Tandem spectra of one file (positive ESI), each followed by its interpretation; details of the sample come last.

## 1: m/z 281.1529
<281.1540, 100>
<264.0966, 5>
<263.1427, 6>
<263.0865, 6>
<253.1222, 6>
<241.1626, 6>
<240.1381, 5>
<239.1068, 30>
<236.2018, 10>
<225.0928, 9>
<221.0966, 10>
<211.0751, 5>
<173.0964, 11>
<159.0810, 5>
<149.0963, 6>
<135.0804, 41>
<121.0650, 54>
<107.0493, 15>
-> Losses from the precursor: H2O to 263.1427, C2H4 to 253.1222, C3H6 to 239.1068. Ranked ion formulas (unconfirmed): C19H21O2+ (score 0.77, explains 72%). Assuming C19H21O2+: fragment formulas: 263.1427 C19H19O+, 253.1222 C17H17O2+, 239.1068 C16H15O2+, 221.0966 C16H13O+, 211.0751 C14H11O2+, 173.0964 C12H13O+, 159.0810 C11H11O+, 149.0963 C10H13O+, 135.0804 C9H11O+, 121.0650 C8H9O+, 107.0493 C7H7O+. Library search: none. RT = 3.8 min

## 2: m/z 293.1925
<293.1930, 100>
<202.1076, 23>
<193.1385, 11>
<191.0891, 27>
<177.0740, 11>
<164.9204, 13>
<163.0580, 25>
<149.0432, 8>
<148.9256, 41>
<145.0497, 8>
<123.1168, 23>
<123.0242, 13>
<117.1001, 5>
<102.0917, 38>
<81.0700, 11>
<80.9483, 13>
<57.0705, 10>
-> By mass alone: 123.1168 C9H15+, 81.0700 C6H9+, 57.0705 C4H9+. Formula: undetermined. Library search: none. RT = 4.6 min

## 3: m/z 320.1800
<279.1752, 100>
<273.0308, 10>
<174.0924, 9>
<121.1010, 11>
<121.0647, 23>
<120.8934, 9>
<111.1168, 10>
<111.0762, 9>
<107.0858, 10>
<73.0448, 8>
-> By mass alone: 121.1010 C9H13+, 111.1168 C8H15+, 107.0858 C8H11+. Formula: undetermined. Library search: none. RT = 4.1 min

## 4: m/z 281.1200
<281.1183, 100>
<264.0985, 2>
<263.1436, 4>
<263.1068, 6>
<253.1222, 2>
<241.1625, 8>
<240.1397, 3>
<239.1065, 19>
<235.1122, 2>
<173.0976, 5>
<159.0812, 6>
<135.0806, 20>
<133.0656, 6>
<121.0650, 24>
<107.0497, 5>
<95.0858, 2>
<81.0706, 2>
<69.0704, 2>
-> Best ion formula, uncertain: C18H17O3+. Confidence 0.59. RT = 3.7 min.
Assigned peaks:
  69.0704 C5H9+
  81.0706 C6H9+
  95.0858 C7H11+
  107.0497 C7H7O+
  121.0650 C8H9O+
  133.0656 C9H9O+
  135.0806 C9H11O+
  159.0812 C11H11O+
  235.1122 C17H15O+ (loss of CH2O2)
  239.1065 C16H15O2+ (loss of C2H2O)
  253.1222 C17H17O2+ (loss of CO)
  263.1068 C18H15O2+ (loss of H2O)
  281.1183 C18H17O3+ (precursor)

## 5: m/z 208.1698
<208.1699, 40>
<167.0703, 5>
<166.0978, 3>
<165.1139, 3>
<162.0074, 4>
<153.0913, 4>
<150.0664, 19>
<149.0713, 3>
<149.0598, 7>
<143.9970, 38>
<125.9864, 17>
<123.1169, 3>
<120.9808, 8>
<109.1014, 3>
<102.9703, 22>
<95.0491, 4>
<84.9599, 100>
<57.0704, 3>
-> Ion formula C13H22NO+; adduct and structure open. This ion alone may not settle the call. Much of the strong signal is not assigned to this ion. RT = 3.9 min

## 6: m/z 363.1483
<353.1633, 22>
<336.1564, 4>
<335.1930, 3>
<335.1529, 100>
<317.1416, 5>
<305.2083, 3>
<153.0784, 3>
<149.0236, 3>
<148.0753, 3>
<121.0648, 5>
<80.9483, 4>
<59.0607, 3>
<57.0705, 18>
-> Losses from the precursor: CO to 335.1529. By mass alone: 57.0705 C4H9+. Ranked ion formulas (unconfirmed): C19H24ClN2O3+ (score 0.13, explains 68%). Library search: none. RT = 4.1 min

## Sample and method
Source given for the study: environmental samples
MS platform: Q Exactive
Preparation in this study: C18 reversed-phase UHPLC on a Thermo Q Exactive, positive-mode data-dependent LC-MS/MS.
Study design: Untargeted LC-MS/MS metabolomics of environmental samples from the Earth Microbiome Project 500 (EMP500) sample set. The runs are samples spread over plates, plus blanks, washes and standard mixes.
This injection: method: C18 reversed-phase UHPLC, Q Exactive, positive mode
Study: EMP 500 Metabolomics
Keywords: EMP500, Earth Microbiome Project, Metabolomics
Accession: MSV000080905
